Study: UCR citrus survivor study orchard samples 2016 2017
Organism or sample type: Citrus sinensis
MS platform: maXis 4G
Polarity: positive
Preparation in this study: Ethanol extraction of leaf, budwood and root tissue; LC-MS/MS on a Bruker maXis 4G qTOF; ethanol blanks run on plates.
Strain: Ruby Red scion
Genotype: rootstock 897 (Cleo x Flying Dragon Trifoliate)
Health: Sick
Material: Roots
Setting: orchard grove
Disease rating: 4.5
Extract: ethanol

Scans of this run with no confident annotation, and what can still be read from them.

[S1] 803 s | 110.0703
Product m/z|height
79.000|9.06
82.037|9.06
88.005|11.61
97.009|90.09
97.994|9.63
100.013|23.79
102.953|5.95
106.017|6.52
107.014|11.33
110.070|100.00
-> Ion formula probably C5H8N3+. This scan alone may not settle the call.

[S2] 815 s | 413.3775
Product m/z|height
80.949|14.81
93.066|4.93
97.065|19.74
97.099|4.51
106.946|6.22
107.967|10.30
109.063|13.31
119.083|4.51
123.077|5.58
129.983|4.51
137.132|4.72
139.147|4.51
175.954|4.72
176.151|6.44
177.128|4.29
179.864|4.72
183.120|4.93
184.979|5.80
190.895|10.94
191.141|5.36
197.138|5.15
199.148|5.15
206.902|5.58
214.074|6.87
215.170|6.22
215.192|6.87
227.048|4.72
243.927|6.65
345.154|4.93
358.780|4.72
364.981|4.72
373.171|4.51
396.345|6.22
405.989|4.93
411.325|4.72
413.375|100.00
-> Fragments: 191.141 C13H19O+, 109.063 C7H9O+, 97.065 C6H9O+. Ion formula probably C29H49O+.

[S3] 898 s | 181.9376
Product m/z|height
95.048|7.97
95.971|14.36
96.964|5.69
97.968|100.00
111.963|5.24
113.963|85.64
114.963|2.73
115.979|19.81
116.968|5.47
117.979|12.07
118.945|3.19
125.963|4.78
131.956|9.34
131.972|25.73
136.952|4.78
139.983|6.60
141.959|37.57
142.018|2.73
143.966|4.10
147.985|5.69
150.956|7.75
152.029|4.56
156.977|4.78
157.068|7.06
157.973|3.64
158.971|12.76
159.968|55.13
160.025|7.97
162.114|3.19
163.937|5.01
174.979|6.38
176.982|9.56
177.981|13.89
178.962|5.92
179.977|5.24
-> Likely inorganic or metal-containing ion. Confidence 0.80.

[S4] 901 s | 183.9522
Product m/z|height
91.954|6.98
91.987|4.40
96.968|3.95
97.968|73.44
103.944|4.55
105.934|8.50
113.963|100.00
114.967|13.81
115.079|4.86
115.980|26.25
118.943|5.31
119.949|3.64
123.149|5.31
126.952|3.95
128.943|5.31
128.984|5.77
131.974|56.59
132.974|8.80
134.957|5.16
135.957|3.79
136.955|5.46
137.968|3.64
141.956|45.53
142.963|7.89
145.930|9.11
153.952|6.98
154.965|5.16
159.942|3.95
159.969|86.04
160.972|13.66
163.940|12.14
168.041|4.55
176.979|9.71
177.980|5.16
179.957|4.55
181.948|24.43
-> Likely inorganic or metal-containing ion. Confidence 0.80.

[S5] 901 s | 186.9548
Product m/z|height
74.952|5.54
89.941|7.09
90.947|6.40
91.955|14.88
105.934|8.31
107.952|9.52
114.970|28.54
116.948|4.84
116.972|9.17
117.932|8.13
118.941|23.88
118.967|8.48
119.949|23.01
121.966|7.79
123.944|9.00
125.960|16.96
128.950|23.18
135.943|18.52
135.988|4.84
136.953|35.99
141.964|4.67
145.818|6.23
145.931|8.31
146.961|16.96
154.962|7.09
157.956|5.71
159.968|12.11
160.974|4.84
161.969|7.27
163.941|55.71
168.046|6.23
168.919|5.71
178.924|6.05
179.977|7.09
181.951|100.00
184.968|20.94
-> Likely inorganic or metal-containing ion. Confidence 0.80.
